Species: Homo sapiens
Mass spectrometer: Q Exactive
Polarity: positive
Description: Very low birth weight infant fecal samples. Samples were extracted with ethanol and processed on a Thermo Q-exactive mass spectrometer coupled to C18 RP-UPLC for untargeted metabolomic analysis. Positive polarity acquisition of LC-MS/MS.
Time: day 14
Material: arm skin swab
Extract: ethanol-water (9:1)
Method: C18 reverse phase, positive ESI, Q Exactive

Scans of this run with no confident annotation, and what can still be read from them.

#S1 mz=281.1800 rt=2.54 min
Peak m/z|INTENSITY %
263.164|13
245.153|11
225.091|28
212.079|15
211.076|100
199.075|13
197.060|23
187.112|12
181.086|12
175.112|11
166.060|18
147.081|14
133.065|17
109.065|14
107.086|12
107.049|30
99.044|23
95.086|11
Fragments with one fitting formula: 107.086 C8H11+, 95.086 C7H11+. No confident formula. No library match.

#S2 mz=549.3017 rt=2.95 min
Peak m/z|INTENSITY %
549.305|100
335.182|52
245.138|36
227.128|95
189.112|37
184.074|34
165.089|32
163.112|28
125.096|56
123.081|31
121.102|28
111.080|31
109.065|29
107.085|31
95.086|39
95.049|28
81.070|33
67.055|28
Fragments with one fitting formula: 107.085 C8H11+, 95.086 C7H11+, 81.070 C6H9+, 67.055 C5H7+. Ranked ion formulas (unconfirmed): C25H45N2O11+ (95% of fragment height). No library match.

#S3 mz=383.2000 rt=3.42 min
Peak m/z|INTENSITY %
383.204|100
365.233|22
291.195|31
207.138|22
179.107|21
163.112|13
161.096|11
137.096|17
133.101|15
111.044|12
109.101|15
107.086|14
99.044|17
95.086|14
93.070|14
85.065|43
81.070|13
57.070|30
Fragments with one fitting formula: 133.101 C10H13+, 109.101 C8H13+, 107.086 C8H11+, 95.086 C7H11+, 93.070 C7H9+, 81.070 C6H9+, 57.070 C4H9+. Ranked ion formulas (unconfirmed): C19H31N2O4S+ (94% of fragment height). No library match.
